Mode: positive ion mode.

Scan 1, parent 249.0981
70.0655 81 C4H8N+
72.0812 100
104.0532 6
109.0398 10 C5H5N2O+
124.0507 7 C5H6N3O+
150.0586 26
152.0457 23 C6H6N3O2+
170.0563 5 C6H8N3O3+
178.0978 33 C9H12N3O+
204.0790 9
206.0927 28 C10H12N3O2+
221.1038 26 C10H13N4O2+
232.0734 17
249.0989 64 precursor
Identity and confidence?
Composition C11H13N4O3+; not identified further. Likely class: Carboxylic acids and derivatives. Confidence 0.98. tR 39 s.

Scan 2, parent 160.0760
100.1123 44
113.9639 7
117.0576 4
118.0653 100 C8H8N+
130.0655 3
131.0733 5
131.9745 6
132.0810 39 C9H10N+
160.0760 44 precursor
Annotation?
Likely Indole-3-acetaldehyde, O=CCc1c[nH]c2ccccc12 (C10H9NO, [M+H]+). Likely class: Indoles and derivatives. Confidence 0.75. tR 95 s.
Possible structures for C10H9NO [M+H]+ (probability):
  Indole-3-acetaldehyde, O=CCc1c[nH]c2ccccc12: 0.75
  not listed: 0.25

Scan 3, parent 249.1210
70.0655 17 C4H8N+
84.0809 2 C5H10N+
109.0396 2 C5H5N2O+
124.0510 2 C7H8O2+•
136.0505 1
152.0456 6
178.0979 4
203.0694 2
203.1158 3 C10H16N2NaO+
206.0923 1
221.1032 5
221.1260 1 C10H18N2NaO2+
231.1104 20 C11H16N2NaO2+
249.1212 100 precursor
Identity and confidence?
Likely formula C11H18N2O3 ([M+Na]+, ion C11H18N2NaO3+). Another ion of the same compound would help confirm this. Confidence 0.90. tR 62 s.

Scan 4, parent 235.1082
60.0449 20 C2H6NO+
70.0657 7 C4H8N+
87.0555 14 C3H7N2O+
91.0544 5 C7H7+
110.0714 6
120.0809 100 C8H10N+
144.0814 7 C10H10N+
160.0763 5 C10H10NO+
162.0915 22 C10H12NO+
172.0764 4
189.1021 7 C11H13N2O+
207.1129 52 C11H15N2O2+
217.1275 4
235.1095 34 precursor
Which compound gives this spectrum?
[M+H]+ of C12H14N2O3; a weak lead is CYCLO(-PHE-SER), O=C1NC(Cc2ccccc2)C(=O)NC1CO or something close to it. Likely class: Carboxylic acids and derivatives. Confidence 0.62. tR 63 s.
Possible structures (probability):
  CYCLO(-PHE-SER), O=C1NC(Cc2ccccc2)C(=O)NC1CO as [M+H]+: 0.62
  Ser-phe, NC(CO)C(=O)NC(Cc1ccccc1)C(=O)O as [M+H-H2O]+: 0.06
  not listed: 0.32

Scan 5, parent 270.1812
69.0702 2
70.0655 100 C4H8N+
84.0447 2
84.0810 8 C5H10N+
86.0966 7 C5H12N+
110.0715 3
120.0808 10 C8H10N+
129.1023 4 C6H13N2O+
157.1084 2
173.1286 5 C8H17N2O2+
183.1494 44 C10H19N2O+
211.1444 28 C11H19N2O2+
242.1982 2
253.1667 2
Annotation?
Likely formula C13H23N3O3 ([M+H]+, ion C13H24N3O3+). Likely class: Carboxylic acids and derivatives. Confidence 0.76. tR 41 s.
Possible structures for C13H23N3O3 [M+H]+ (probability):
  CC(C)CC(NC(=O)C1CCCN1)C(=O)NCC=O: 0.28
  not listed: 0.72

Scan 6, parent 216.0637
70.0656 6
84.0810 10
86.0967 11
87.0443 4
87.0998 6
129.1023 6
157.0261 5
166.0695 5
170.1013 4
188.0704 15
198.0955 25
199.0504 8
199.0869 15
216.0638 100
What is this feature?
Tentative composition C10H11NNaO3+. Another ion of the same compound would help confirm this. tR 47 s.

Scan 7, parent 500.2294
56.0501 18 C3H6N+
70.0655 26 C4H8N+
84.0809 8 C5H10N+
104.0531 33 C4H10NS+
116.0708 57 C5H10NO2+
153.0665 8 C7H9N2O2+
195.0763 47 C9H11N2O3+
237.0986 18 C10H13N4O3+
254.1258 25 C10H16N5O3+
292.1397 12
340.1436 6 C14H22N5O3S+
366.1742 7
403.1763 20 C15H27N6O5S+
500.2292 100 precursor
Which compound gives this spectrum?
Likely formula C20H33N7O6S ([M+H]+, ion C20H34N7O6S+). Confidence 0.90. tR 91 s.

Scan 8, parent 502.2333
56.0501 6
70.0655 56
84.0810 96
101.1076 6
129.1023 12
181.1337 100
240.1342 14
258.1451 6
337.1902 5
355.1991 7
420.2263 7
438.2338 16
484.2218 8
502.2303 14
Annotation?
By mass alone: 129.1023 C6H13N2O+, 101.1076 C5H13N2+, 84.0810 C5H10N+, 70.0655 C4H8N+, 56.0501 C3H6N+. Commonly read as 84.0810 (lysine or pipecolate immonium), 70.0655 (proline immonium), though other structures fit. Ranked ion formulas (unconfirmed): C21H36N5O7S+ 0.30. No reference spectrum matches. tR 60 s.

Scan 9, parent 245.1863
71.0859 15 C5H11+
84.0810 92 C5H10N+
86.0966 12 C5H12N+
99.0805 12 C6H11O+
101.1075 3
112.0757 2
129.1023 100 C6H13N2O+
130.0864 50 C6H12NO2+
147.1129 38 C6H15N2O2+
182.1541 11 C11H20NO+
209.1651 5 C12H21N2O+
227.1756 6 C12H23N2O2+
228.1600 4
245.1863 54 precursor
What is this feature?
[M+H]+ of C12H24N2O3; best candidate, uncertain: 6-amino-2-(hexanoylamino)hexanoic acid, CCCCCC(=O)NC(CCCCN)C(=O)O. Likely class: Carboxylic acids and derivatives. Confidence 0.63. tR 92 s.
Possible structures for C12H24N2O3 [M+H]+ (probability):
  6-amino-2-(hexanoylamino)hexanoic acid, CCCCCC(=O)NC(CCCCN)C(=O)O: 0.63
  2-amino-6-(hexanoylamino)hexanoic acid, CCCCCC(=O)NCCCCC(N)C(=O)O: 0.05
  not listed: 0.32

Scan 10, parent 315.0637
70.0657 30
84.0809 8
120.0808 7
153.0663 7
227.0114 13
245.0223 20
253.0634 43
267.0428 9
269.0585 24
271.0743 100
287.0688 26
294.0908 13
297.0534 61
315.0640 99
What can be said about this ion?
Precursor loses H2O to 297.0534, CO to 287.0688, CO2 to 271.0743, CH2O2 to 269.0585. By mass alone: 153.0663 C7H9N2O2+, 120.0808 C8H10N+, 84.0809 C5H10N+, 70.0657 C4H8N+. Commonly read as 70.0657 (proline immonium), though other structures fit. Formula: undetermined. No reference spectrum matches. tR 89 s.

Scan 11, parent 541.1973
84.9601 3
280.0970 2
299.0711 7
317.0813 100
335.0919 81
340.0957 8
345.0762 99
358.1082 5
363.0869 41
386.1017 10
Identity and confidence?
Ranked ion formulas (unconfirmed): C31H29N2O7+ 0.58. If right, neutral C31H28N2O7, [M+H]+. Under C31H29N2O7+: main product ions: 386.1017 C23H16NO5+, 363.0869 C21H15O6+, 358.1082 C22H16NO4+, 345.0762 C21H13O5+, 335.0919 C20H15O5+, 317.0813 C20H13O4+, 299.0711 C20H11O3+. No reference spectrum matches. tR 88 s.

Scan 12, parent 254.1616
70.0655 8 C4H8N+
84.0807 3
98.0602 3
136.0760 3
167.1184 6 C9H15N2O+
194.1289 18 C10H16N3O+
195.1132 99 C10H15N2O2+
237.1355 6 C11H17N4O2+
254.1616 100 precursor
Best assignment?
[M+H]+ of C11H19N5O2; a weak lead is Verpacamide A, NC(N)=NCCCC1NC(=O)C2CCCN2C1=O or something close to it. Likely class: Carboxylic acids and derivatives. Confidence 0.60. tR 94 s.
Possible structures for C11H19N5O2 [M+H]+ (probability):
  Verpacamide A, NC(N)=NCCCC1NC(=O)C2CCCN2C1=O: 0.60
  not listed: 0.40

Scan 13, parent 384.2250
69.0702 5 C5H9+
70.0656 3
72.0811 57 C4H10N+
84.0810 3
86.0966 100 C5H12N+
129.1023 24 C6H13N2O+
143.1180 6 C7H15N2O+
157.0974 17 C7H13N2O2+
171.1130 21 C8H15N2O2+
214.1188 18 C9H16N3O3+
225.1603 3
270.1814 2
271.1404 11 C11H19N4O4+
384.2249 9 precursor
Which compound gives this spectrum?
Tentative composition C17H30N5O5+. Confidence 0.65. tR 66 s.
Possible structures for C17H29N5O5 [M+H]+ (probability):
  CCC(C)C1NC(=O)CNC(=O)CNC(=O)C(C(C)C)NC(=O)CNC1=O (in silico): 0.05
  CCC(C)C1NC(=O)CNC(=O)C(C(C)C)NC(=O)CNC(=O)CNC1=O (in silico): 0.05
  not listed: 0.90

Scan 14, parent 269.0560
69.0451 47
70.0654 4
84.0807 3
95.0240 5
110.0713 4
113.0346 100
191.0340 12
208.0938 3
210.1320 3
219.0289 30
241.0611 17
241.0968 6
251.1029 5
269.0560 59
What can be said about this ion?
Precursor loses CO to 241.0611. Ranked ion formulas (unconfirmed): C14H9N2O4+ 0.65. If right, neutral C14H8N2O4, [M+H]+. Under C14H9N2O4+: peaks explained: 241.0611 C13H9N2O3+, 191.0340 C10H7O4+, 95.0240 C4H3N2O+. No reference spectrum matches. tR 71 s.

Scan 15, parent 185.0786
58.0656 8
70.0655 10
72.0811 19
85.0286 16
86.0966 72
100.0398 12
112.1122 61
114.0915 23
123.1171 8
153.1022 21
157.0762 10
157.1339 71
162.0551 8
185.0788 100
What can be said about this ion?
Formula: undetermined. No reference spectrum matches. tR 73 s.

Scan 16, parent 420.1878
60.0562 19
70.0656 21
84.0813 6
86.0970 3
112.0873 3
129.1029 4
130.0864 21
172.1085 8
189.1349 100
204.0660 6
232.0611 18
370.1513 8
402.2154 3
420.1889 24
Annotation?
By mass alone: 172.1085 C7H14N3O2+, 130.0864 C6H12NO2+, 84.0813 C5H10N+, 70.0656 C4H8N+. Commonly read as 70.0656 (proline immonium), though other structures fit. Ranked ion formulas (unconfirmed): C19H26N5O6+ 0.28. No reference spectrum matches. tR 90 s.

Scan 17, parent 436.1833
70.0656 22 C4H8N+
112.0871 10 C5H10N3+
175.1192 34 C6H15N4O2+
200.0707 13 C12H10NO2+
218.0816 53 C12H12NO3+
235.1080 10 C12H15N2O3+
289.1552 18 C16H21N2O3+
314.1503 9 C17H20N3O3+
315.1342 12 C17H19N2O4+
332.1608 19 C17H22N3O4+
374.1830 23 C18H24N5O4+
392.1934 100 C18H26N5O5+
418.1730 9 C19H24N5O6+
436.1827 10 precursor
Best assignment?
Likely formula C19H25N5O7 ([M+H]+, ion C19H26N5O7+). Confidence 0.70. tR 47 s.

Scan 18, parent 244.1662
70.0655 100 C4H8N+
84.0447 6 C4H6NO+
84.0810 30 C5H10N+
86.0968 7 C5H12N+
101.1076 6 C5H13N2+
129.1024 21 C6H13N2O+
130.0865 13 C6H12NO2+
147.0764 8 C5H11N2O3+
147.1129 25 C6H15N2O2+
175.1193 10
188.0708 84
216.0660 47
226.1557 7 C11H20N3O2+
244.1655 25 precursor
Best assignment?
Likely formula C11H21N3O3 ([M+H]+, ion C11H22N3O3+). Likely class: Carboxylic acids and derivatives. Confidence 0.81. tR 45 s.
Possible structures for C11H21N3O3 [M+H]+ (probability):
  prolyllysine, NCCCCC(NC(=O)C1CCCN1)C(=O)O: 0.23
  N6-Prolyl-Lysine, NC(CCCCNC(=O)C1CCCN1)C(=O)O: 0.04
  Lysylproline, NCCCCC(N)C(=O)N1CCCC1C(=O)O: 0.04
  not listed: 0.69

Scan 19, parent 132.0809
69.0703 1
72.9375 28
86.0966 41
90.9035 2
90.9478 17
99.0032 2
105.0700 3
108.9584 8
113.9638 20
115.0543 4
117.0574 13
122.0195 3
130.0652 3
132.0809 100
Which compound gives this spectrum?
Tentative composition C9H10N+. tR 50 s.

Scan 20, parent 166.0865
67.0547 15 C5H7+
95.0492 9 C6H7O+
103.0543 3
107.0494 2
120.0809 100 C8H10N+
131.0493 3
138.0551 37 C7H8NO2+
166.0865 7 precursor
Annotation?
[M+H]+ of C9H11NO2; best candidate, uncertain: Phenylalanine, NC(Cc1ccccc1)C(=O)O. Confidence 0.67. tR 75 s.
Possible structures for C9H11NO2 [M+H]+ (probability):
  Phenylalanine, NC(Cc1ccccc1)C(=O)O: 0.67
  2-amino-2-cyclohepta-2,4,6-trien-1-ylacetic acid, NC(C(=O)O)C1C=CC=CC=C1: 0.04
  not listed: 0.29

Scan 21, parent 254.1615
70.0655 7 C4H8N+
84.0807 2
125.0709 3
167.1178 6 C9H15N2O+
194.1291 14 C10H16N3O+
195.1129 95 C10H15N2O2+
237.1340 5 C11H17N4O2+
254.1615 100 precursor
Which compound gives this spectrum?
[M+H]+ of C11H19N5O2; a weak lead is Verpacamide A, NC(N)=NCCCC1NC(=O)C2CCCN2C1=O or something close to it. Likely class: Carboxylic acids and derivatives. Confidence 0.60. tR 72 s.
Possible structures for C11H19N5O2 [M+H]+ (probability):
  Verpacamide A, NC(N)=NCCCC1NC(=O)C2CCCN2C1=O: 0.60
  not listed: 0.40

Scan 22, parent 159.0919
55.9350 1
84.0811 2
115.0542 2
117.0574 3
128.9509 1
130.0653 13 C9H8N+
131.0686 1
132.0809 61 C9H10N+
142.0654 8 C10H8N+
146.9615 1
159.0919 100 precursor
Annotation?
Likely formula C10H10N2 ([M+H]+, ion C10H11N2+). Confidence 0.81. tR 52 s.
Possible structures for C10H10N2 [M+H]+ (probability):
  1,2,3,4-tetrahydropyrrolo[2,3-b]indole, c1ccc2c3c([nH]c2c1)NCC3: 0.13
  not listed: 0.87

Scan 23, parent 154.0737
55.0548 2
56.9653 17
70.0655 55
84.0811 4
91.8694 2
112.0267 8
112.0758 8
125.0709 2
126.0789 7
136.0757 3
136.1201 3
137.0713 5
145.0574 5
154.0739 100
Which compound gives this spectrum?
Precursor loses CO to 126.0789, C3H6 to 112.0267. By mass alone: 137.0713 C7H9N2O+, 112.0758 C6H10NO+, 84.0811 C5H10N+. Formula: undetermined. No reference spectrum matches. tR 85 s.

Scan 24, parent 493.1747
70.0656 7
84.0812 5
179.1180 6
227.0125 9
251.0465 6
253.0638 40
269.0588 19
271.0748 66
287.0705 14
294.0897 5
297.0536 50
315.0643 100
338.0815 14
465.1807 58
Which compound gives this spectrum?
Precursor loses CO to 465.1807. By mass alone: 84.0812 C5H10N+, 70.0656 C4H8N+. Formula: undetermined. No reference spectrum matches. tR 89 s.

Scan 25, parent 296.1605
70.0655 2
84.0812 2
99.0918 71 C5H11N2+
126.0914 4 C7H12NO+
127.0868 7 C6H11N2O+
135.0921 2
153.1025 100 C8H13N2O+
154.0864 10 C8H12NO2+
155.0815 3
164.0933 12
296.1610 75 precursor
Annotation?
Tentative composition C14H22N3O4+. Confidence 0.59. tR 89 s.

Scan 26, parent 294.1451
83.0606 65 C4H7N2+
84.0446 55 C4H6NO+
84.0810 57 C5H10N+
101.0711 13 C4H9N2O+
120.0809 92 C8H10N+
129.1024 16 C6H13N2O+
147.1131 6 C6H15N2O2+
166.0865 80 C9H12NO2+
186.0915 8 C12H12NO+
230.1291 13 C13H16N3O+
231.1132 52 C13H15N2O2+
276.1346 100 C14H18N3O3+
277.1190 37 C14H17N2O4+
277.1541 5
What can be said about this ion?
[M+H]+ of C14H19N3O4; a weak lead is Gln-Phe, NC(=O)CCC(N)C(=O)NC(Cc1ccccc1)C(=O)O or something close to it. Likely class: Carboxylic acids and derivatives. Confidence 0.69. tR 48 s.
Possible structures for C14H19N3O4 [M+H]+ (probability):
  Gln-Phe, NC(=O)CCC(N)C(=O)NC(Cc1ccccc1)C(=O)O: 0.69
  not listed: 0.31

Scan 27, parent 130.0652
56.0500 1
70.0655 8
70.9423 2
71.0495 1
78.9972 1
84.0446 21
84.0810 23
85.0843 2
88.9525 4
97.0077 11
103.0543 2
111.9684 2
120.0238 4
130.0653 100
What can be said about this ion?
Tentative composition C9H8N+. tR 57 s.

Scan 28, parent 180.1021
56.9654 11
70.0654 5 C4H8N+
107.0491 5 C7H7O+
120.0809 100 C8H10N+
136.0522 10
145.0573 32
146.0548 5
151.1232 5
154.0632 9
157.0672 5
162.0915 5 C10H12NO+
168.0497 8
177.0549 9
180.1020 56 precursor
What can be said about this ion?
Likely formula C10H13NO2 ([M+H]+, ion C10H14NO2+). Confidence 0.71. tR 83 s.

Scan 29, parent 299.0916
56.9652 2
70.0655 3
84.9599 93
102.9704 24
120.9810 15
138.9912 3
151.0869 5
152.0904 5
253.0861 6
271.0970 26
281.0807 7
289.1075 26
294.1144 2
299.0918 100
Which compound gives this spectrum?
Likely calcium adduct ion: CaC11H19N2O5+. Confidence 0.66. tR 84 s.

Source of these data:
Source given for the study: Bacteria
MS platform: Q Exactive
Study design: Cheese-associated bacterial cultures were grown under different levels of iron limitation, with and without added iron, and extracted with methanol to look for siderophores. Cultures of two isolates and a CCA medium series are compared across dilution levels of the medium.
Preparation in this study: Methanol extraction of cultures; C18 reversed-phase UHPLC, Thermo Q Exactive, positive polarity data-dependent LC-MS/MS.
Strain: JB182
Project: Cheese culture extracts 20190516
Keywords: cheese, bacteria, siderophore
